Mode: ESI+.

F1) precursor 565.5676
[281.295,78] C18H37N2+
[282.280,999] C18H36NO+
[283.282,169]
[299.306,48] C18H39N2O+
[309.327,65] C20H41N2+
[310.312,815] C20H40NO+
[311.316,201]
[327.342,63]
[565.573,122] precursor
Interpretation: [M+H]+ of C36H72N2O2; probably N-[2-(hexadecanoylamino)ethyl]octadecanamide, CCCCCCCCCCCCCCCCCC(=O)NCCNC(=O)CCCCCCCCCCCCCCC or a near isomer. Class: Fatty Acyls. (p = 0.73). tR 401 s.
Structure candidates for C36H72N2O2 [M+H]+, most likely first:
  N-[2-(hexadecanoylamino)ethyl]octadecanamide, CCCCCCCCCCCCCCCCCC(=O)NCCNC(=O)CCCCCCCCCCCCCCC, p=0.73
  something else, p=0.27

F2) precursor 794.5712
[79.054,656] C6H7+
[81.070,553] C6H9+
[83.084,159] C6H11+
[85.101,315] C6H13+
[86.097,190] C5H12N+
[91.055,573] C7H7+
[93.070,539] C7H9+
[95.085,518] C7H11+
[105.046,127]
[105.070,367] C8H9+
[107.086,223] C8H11+
[109.102,230] C8H13+
[117.069,145] C9H9+
[119.086,315] C9H11+
[123.117,107] C9H15+
[129.071,121] C10H9+
[131.086,315] C10H11+
[133.103,194] C10H13+
[145.102,150] C11H13+
[184.074,430]
[197.082,172] C10H13O4+
[310.311,143] C20H40NO+
[341.305,167] C21H41O3+
[651.535,381]
[652.537,171]
[653.550,999] C43H73O4+
[654.553,440]
[655.565,277] C43H75O4+
Interpretation: Composition C45H81NO8P+; not identified further. Class: Glycerophospholipids. This scan alone may not settle the call. (p = 0.95). tR 407 s.

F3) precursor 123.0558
[78.034,234] C5H4N+ (loss of CH3NO)
[79.054,102]
[80.049,819] C5H6N+ (loss of HNCO)
[83.058,205]
[96.045,187] C5H6NO+ (loss of HCN)
[123.056,999] precursor
Interpretation: Likely Nicotinamide, NC(=O)c1cccnc1 (C6H6N2O, [M+H]+). Class: Pyridines and derivatives. (p = 0.87). tR 403 s.
Structure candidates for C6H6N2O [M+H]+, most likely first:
  Nicotinamide, NC(=O)c1cccnc1, p=0.87
  something else, p=0.13

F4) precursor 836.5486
[79.055,247] C6H7+
[81.069,190] C6H9+
[83.085,70] C6H11+
[85.101,148] C6H13+
[86.096,96] C5H12N+
[88.039,127] C3H6NO2+
[91.055,180] C7H7+
[93.070,164] C7H9+
[95.085,86] C7H11+
[98.986,72] H4O4P+
[105.070,141] C8H9+
[107.087,49] C8H11+
[109.101,55] C8H13+
[117.072,168]
[119.087,93]
[121.106,48]
[124.999,164]
[131.086,112] C10H11+
[133.101,57] C10H13+
[145.102,77] C11H13+
[184.074,999]
[267.270,47] C18H35O+
[341.302,63] C21H41O3+
[354.298,113] C21H40NO3+
[651.537,315]
[652.533,109]
[653.556,150]
[654.554,64]
Interpretation: Likely the lipid PS 40:6 (C46H78NO10P, [M+H]+). (p = 0.75). tR 410 s.

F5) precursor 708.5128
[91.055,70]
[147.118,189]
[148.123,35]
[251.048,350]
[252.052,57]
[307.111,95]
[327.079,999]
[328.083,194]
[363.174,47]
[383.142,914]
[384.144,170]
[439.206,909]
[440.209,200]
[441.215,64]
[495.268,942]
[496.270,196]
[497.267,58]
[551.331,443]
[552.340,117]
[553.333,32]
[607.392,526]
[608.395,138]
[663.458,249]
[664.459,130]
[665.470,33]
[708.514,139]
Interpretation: Precursor loses C2H7N to 663.458. Small ions: 91.055 C7H7+. Candidate ion formulas, none certain: C37H75NO9P+, score 0.16. tR 424 s.

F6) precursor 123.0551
[78.034,126] C5H4N+ (loss of CH3NO)
[80.049,999] C5H6N+ (loss of HNCO)
[83.060,536]
[94.065,126]
[96.045,425] C5H6NO+ (loss of HCN)
[107.048,90]
[107.065,111]
[108.068,120]
[123.055,583] precursor
Interpretation: Likely Nicotinamide, NC(=O)c1cccnc1 (C6H6N2O, [M+H]+). Class: Pyridines and derivatives. (p = 0.83). tR 516 s.
Structure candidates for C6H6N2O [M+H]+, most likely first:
  Nicotinamide, NC(=O)c1cccnc1, p=0.83
  something else, p=0.17

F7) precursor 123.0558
[78.034,172] C5H4N+ (loss of CH3NO)
[80.051,414] C5H6N+ (loss of HNCO)
[81.054,204]
[83.059,999]
[96.042,177]
[103.054,134]
[105.045,150] C6H5N2+ (loss of H2O)
[107.061,86]
[108.950,204]
[123.056,457] precursor
Interpretation: Tentatively Nicotinamide, NC(=O)c1cccnc1 or a related isomer (C6H6N2O, [M+H]+). Class: Pyridines and derivatives. (p = 0.66). tR 520 s.
Structure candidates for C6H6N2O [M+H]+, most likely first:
  Nicotinamide, NC(=O)c1cccnc1, p=0.37
  Isonicotinamide, NC(=O)c1ccncc1, p=0.03
  2,4-diazabicyclo[4.2.0]octa-1(6),4-dien-3-one, O=c1ncc2c([nH]1)CC2, p=0.03
  something else, p=0.57

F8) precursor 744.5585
[79.054,302] C6H7+
[81.071,999] C6H9+
[83.084,294] C6H11+
[85.101,239] C6H13+
[86.098,305] C5H12N+
[87.043,115] C4H7O2+
[88.047,84]
[91.052,130]
[93.069,413] C7H9+
[95.085,846] C7H11+
[97.101,273] C7H13+
[105.069,264] C8H9+
[109.104,346]
[121.103,277]
[125.003,133]
[149.130,130]
[184.074,768]
[266.290,106]
[306.276,199]
[308.297,179] C20H38NO+
[310.308,201] C20H40NO+
[603.452,114]
[603.534,825] C39H71O4+
[604.539,450] C35H75NO4P+
[605.551,576] C39H73O4+
[606.556,332]
[607.569,123] C39H75O4+
[744.551,123] precursor
Interpretation: Ion formula probably C41H79NO8P+. Class: Glycerophospholipids. (p = 0.65). tR 416 s.

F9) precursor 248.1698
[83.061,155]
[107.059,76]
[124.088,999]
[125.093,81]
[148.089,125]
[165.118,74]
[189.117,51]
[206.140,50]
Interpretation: Composition C12H19N6+; not identified further. The selected precursor is its M+1 isotope peak. (p = 0.97). tR 523 s.

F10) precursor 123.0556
[78.032,117]
[80.048,999] C5H6N+ (loss of HNCO)
[81.055,130]
[83.061,114]
[96.044,361] C5H6NO+ (loss of HCN)
[107.059,124]
[108.070,62]
[116.018,140]
[123.056,654] precursor
Interpretation: Likely Nicotinamide, NC(=O)c1cccnc1 (C6H6N2O, [M+H]+). Class: Pyridines and derivatives. (p = 0.87). tR 435 s.
Structure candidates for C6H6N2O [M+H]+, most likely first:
  Nicotinamide, NC(=O)c1cccnc1, p=0.87
  something else, p=0.13

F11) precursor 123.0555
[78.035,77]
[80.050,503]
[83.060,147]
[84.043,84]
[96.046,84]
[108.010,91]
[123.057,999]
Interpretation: Precursor loses HNCO to 80.050, CH3NO to 78.035. Candidate ion formulas, none certain: C6H7N2O+, score 0.79. If right, neutral C6H6N2O, [M+H]+. If C6H7N2O+: fragments: 84.043 C4H6NO+, 80.050 C5H6N+, 78.035 C5H4N+. tR 522 s.

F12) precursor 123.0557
[78.034,323] C5H4N+ (loss of CH3NO)
[80.050,561] C5H6N+ (loss of HNCO)
[82.067,111]
[83.061,818]
[84.054,174]
[93.055,146]
[96.044,422] C5H6NO+ (loss of HCN)
[96.079,111]
[98.948,73]
[105.045,124] C6H5N2+ (loss of H2O)
[107.064,82]
[108.069,79]
[123.056,999] precursor
Interpretation: Likely Nicotinamide, NC(=O)c1cccnc1 (C6H6N2O, [M+H]+). Class: Pyridines and derivatives. (p = 0.82). tR 518 s.
Structure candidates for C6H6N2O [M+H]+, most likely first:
  Nicotinamide, NC(=O)c1cccnc1, p=0.82
  Isonicotinamide, NC(=O)c1ccncc1, p=0.06
  something else, p=0.12

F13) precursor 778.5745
[79.053,999] C6H7+
[81.070,839] C6H9+
[85.102,274] C6H13+
[86.095,408] C5H12N+
[91.054,828] C7H7+
[93.070,452] C7H9+
[95.085,846] C7H11+
[98.984,237] H4O4P+
[105.069,666] C8H9+
[107.085,474] C8H11+
[117.069,210] C9H9+
[119.089,349]
[121.101,612] C9H13+
[129.070,208] C10H9+
[131.087,378]
[133.101,379] C10H13+
[159.119,200]
[184.075,360]
[294.316,844] C20H40N+
[307.302,434] C21H39O+
[385.274,994]
[386.278,405]
[387.289,731] C25H39O3+
[389.309,365]
[392.293,470]
[641.543,168]
[776.555,297]
[778.570,270] precursor
Interpretation: Composition C45H81NO7P+; not identified further. Class: Glycerophospholipids. This scan alone may not settle the call. (p = 0.96). tR 406 s.

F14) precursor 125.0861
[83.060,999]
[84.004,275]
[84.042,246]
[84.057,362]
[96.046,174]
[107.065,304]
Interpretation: Small ions: 96.046 C5H6NO+. tR 444 s.

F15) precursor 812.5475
[81.070,39]
[86.096,191] C5H12N+
[93.070,38]
[95.086,40] C7H11+
[125.000,133]
[184.074,999]
[185.078,64]
[341.307,38]
[627.536,57]
Interpretation: Ion formula probably C42H80NNaO10P+. Another ion of the same compound would help confirm this. (p = 0.69). tR 401 s.

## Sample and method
Mass spectrometer: maXis
Study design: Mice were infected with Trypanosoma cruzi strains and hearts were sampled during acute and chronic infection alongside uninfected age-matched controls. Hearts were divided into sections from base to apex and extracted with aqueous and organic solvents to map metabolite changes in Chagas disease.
Run type: blank
Dataset: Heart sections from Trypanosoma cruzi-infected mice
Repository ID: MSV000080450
